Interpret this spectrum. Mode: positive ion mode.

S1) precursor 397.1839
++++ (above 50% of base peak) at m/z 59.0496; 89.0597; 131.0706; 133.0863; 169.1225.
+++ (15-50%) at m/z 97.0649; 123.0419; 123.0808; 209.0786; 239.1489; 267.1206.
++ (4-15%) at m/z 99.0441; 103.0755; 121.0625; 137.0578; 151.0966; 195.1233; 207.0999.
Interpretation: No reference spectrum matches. Ranked ion formulas (unconfirmed): C18H30NaO8+ (score 0.13, explains 100%). Low-mass fragments fit 169.1225 C10H17O2+, 151.0966 C6H15O4+, 133.0863 C6H13O3+, 131.0706 C6H11O3+, 123.0808 C8H11O+, 103.0755 C5H11O2+, 99.0441 C5H7O2+, 97.0649 C6H9O+, 89.0597 C4H9O2+, 59.0496 C3H7O+. Eluted at 261 s.

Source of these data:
Acquired on: Q Exactive
Study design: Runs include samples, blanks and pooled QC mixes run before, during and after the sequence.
Sample metadata: run type: blank
Data set: Laboratory UC Berkeley Metabolomics
Accession: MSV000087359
